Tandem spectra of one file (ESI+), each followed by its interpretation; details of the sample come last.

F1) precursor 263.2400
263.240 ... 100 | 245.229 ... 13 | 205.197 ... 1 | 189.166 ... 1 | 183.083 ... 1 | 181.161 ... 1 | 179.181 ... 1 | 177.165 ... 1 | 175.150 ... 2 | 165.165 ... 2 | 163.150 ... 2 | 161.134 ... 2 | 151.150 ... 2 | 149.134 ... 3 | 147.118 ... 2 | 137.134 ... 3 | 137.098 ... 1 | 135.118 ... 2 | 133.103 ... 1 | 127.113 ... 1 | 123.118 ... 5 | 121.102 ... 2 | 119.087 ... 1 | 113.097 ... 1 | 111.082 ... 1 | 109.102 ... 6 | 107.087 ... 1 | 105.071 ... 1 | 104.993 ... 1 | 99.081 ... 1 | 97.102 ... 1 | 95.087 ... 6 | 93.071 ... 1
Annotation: Fragments with one fitting formula: 165.165 C12H21+, 163.150 C12H19+, 161.134 C12H17+, 151.150 C11H19+, 149.134 C11H17+, 147.118 C11H15+, 137.134 C10H17+, 135.118 C10H15+, 133.103 C10H13+, 127.113 C8H15O+, 123.118 C9H15+, 121.102 C9H13+, 119.087 C9H11+, 113.097 C7H13O+, 111.082 C7H11O+, 109.102 C8H13+, 107.087 C8H11+, 95.087 C7H11+. Observed at 22.0 min.

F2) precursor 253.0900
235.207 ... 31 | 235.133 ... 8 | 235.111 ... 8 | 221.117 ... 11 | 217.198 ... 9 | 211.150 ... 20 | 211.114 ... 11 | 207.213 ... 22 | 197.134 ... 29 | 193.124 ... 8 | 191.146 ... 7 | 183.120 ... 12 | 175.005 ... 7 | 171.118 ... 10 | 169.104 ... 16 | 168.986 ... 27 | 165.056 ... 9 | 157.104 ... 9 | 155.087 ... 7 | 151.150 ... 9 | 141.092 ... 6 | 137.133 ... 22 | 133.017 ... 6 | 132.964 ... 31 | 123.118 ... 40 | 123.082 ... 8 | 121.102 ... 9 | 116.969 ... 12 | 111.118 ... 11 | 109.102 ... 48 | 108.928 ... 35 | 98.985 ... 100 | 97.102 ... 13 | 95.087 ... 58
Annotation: Fragments with one fitting formula: 141.092 C8H13O2+, 123.118 C9H15+, 123.082 C8H11O+, 121.102 C9H13+, 111.118 C8H15+, 109.102 C8H13+, 97.102 C7H13+, 95.087 C7H11+. Observed at 21.3 min.

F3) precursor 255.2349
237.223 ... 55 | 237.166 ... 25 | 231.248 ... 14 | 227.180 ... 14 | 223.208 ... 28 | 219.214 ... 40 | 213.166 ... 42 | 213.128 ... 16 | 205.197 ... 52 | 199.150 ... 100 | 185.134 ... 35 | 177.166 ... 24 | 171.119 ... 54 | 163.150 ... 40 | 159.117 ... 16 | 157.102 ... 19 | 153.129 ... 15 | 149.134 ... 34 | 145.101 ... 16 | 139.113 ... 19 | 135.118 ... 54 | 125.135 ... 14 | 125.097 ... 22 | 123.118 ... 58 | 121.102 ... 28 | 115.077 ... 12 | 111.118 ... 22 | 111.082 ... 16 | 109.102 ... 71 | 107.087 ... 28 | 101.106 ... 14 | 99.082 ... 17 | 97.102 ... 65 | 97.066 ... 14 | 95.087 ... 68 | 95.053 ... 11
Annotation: Fragments with one fitting formula: 153.129 C10H17O+, 139.113 C9H15O+, 125.097 C8H13O+, 123.118 C9H15+, 115.077 C6H11O2+, 111.118 C8H15+, 109.102 C8H13+, 99.082 C6H11O+, 95.087 C7H11+. Observed at 23.5 min.

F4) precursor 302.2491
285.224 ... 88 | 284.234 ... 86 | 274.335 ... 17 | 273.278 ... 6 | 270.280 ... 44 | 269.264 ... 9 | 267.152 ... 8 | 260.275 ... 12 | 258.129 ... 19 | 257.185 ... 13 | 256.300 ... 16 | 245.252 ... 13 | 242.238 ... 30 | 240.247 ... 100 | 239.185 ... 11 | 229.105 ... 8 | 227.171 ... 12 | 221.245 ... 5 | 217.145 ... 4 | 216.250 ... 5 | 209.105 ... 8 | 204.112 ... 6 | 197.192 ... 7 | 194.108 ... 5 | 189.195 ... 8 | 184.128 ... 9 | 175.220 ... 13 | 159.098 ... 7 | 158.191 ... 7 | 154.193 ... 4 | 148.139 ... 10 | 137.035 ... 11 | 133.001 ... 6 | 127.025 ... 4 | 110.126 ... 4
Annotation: Tentative composition C20H32NO+. Observed at 22.9 min.

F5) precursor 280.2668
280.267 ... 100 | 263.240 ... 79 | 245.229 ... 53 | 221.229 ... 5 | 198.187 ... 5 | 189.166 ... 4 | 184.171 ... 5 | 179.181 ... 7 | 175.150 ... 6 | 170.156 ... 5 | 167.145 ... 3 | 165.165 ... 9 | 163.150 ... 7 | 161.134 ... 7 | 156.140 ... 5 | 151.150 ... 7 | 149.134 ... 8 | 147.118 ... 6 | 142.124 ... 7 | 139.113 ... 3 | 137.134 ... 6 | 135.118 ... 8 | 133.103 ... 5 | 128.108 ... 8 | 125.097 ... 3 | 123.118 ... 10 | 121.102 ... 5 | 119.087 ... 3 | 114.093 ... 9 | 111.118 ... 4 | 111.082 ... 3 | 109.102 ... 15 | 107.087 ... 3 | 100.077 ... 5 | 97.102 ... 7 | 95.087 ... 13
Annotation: Fragments with one fitting formula: 170.156 C10H20NO+, 165.165 C12H21+, 163.150 C12H19+, 156.140 C9H18NO+, 151.150 C11H19+, 149.134 C11H17+, 142.124 C8H16NO+, 137.134 C10H17+. Observed at 22.1 min.

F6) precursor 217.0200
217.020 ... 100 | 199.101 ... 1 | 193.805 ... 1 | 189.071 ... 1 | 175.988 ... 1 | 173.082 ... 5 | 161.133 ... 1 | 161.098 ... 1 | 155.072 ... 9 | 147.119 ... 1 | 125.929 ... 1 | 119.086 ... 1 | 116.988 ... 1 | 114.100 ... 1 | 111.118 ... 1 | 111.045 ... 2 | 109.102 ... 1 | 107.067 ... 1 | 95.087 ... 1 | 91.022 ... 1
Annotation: Not annotated. Observed at 21.3 min.

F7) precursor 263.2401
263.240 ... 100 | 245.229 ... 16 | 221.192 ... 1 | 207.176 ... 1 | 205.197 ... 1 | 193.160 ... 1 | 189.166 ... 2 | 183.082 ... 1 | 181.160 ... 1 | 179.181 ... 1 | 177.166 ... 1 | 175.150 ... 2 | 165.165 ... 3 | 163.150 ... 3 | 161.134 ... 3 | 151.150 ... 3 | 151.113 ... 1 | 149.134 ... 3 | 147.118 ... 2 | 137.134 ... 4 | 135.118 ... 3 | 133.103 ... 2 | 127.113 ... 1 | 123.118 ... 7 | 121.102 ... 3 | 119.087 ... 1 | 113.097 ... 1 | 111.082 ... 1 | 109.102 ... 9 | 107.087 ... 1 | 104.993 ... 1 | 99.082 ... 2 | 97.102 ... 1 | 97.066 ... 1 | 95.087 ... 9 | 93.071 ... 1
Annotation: Fragments with one fitting formula: 165.165 C12H21+, 163.150 C12H19+, 161.134 C12H17+, 151.150 C11H19+, 149.134 C11H17+, 147.118 C11H15+, 137.134 C10H17+, 135.118 C10H15+, 133.103 C10H13+, 123.118 C9H15+, 111.082 C7H11O+. Observed at 23.0 min.

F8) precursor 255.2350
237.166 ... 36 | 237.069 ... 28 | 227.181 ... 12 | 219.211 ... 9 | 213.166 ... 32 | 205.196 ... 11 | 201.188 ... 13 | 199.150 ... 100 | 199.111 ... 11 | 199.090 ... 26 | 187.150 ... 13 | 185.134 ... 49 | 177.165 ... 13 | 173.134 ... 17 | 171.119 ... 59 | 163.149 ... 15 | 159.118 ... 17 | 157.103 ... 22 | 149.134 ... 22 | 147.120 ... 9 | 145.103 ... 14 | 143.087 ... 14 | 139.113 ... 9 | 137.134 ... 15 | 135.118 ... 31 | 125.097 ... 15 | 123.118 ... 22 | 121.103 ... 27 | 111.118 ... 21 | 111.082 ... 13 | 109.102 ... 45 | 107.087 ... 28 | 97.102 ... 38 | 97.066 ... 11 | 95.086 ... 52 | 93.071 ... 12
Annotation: Fragments with one fitting formula: 137.134 C10H17+, 111.118 C8H15+. Observed at 22.5 min.

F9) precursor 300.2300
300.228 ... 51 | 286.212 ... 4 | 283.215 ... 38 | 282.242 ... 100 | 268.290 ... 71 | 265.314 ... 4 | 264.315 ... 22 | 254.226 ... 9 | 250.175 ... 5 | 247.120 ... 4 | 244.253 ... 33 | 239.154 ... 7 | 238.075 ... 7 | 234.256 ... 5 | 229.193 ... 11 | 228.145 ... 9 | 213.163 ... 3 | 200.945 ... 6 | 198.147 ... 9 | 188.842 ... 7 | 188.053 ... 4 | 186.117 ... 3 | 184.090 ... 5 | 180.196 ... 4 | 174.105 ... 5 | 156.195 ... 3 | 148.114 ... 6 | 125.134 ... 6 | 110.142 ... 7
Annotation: Fragments with one fitting formula: 148.114 C10H14N+, 125.134 C9H17+. Observed at 22.7 min.

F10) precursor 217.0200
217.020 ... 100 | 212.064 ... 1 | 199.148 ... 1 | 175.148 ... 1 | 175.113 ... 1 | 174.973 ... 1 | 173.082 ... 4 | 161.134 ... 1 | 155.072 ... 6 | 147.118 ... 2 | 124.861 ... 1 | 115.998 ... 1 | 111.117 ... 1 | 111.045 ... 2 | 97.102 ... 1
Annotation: Mass differences fit C3H6 to 174.973. Observed at 22.5 min.

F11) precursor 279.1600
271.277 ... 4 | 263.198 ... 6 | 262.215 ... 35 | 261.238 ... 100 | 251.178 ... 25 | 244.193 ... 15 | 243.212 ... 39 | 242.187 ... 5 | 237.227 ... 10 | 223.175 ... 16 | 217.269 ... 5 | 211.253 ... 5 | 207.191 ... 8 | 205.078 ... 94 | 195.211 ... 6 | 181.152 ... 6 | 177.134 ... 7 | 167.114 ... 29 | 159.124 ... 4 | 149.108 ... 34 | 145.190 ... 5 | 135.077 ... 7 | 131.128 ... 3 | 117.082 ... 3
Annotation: Ion formula C16H23O4+; adduct and structure open. A better scan would help confirm this. Some main peaks are unassigned, so the spectrum may be mixed. Observed at 22.2 min.

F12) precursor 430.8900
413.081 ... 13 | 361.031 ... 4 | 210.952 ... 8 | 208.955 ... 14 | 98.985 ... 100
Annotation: Likely inorganic or metal-containing ion. (p = 0.80). Observed at 22.2 min.

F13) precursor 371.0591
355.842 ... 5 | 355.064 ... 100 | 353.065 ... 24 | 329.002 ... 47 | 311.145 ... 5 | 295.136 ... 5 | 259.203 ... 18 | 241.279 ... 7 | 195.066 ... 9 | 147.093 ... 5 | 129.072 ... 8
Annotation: Fragments with one fitting formula: 147.093 C9H11N2+, 129.072 C10H9+. Observed at 21.7 min.

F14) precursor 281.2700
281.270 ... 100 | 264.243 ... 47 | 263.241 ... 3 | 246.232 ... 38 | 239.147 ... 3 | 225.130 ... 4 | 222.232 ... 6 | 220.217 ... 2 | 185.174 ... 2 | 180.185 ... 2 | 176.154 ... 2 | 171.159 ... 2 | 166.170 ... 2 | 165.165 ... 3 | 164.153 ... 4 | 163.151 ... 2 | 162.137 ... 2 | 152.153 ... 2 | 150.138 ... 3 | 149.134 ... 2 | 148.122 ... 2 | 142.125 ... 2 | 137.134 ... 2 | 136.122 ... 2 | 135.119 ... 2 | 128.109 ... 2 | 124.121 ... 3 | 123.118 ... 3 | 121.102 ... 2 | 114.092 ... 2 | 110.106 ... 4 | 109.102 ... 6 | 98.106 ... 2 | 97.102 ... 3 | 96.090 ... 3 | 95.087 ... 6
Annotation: Unknown. Observed at 22.0 min.

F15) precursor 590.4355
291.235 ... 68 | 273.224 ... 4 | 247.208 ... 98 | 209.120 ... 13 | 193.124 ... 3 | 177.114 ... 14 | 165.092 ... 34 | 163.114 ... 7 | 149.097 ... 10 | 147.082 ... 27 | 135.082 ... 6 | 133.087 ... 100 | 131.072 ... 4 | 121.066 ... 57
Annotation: Fragments with one fitting formula: 163.114 C11H15O+, 147.082 C10H11O+, 135.082 C9H11O+, 133.087 C6H13O3+, 121.066 C8H9O+. Commonly read as 133.087 (polyethylene glycol unit), though other structures fit. Candidate ion formulas, none certain: C35H61NO4P+ (score 0.14, explains 82%). Observed at 21.0 min.

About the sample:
Sample origin: Mus musculus
Acquired on: LTQ Orbitrap Velos
Preparation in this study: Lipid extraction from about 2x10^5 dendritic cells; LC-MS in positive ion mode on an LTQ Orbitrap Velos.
Material: dendritic cells
Treatment: West Nile virus wild type (WNV-NY)
Method: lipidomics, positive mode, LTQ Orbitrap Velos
Time: 8 h
Dataset: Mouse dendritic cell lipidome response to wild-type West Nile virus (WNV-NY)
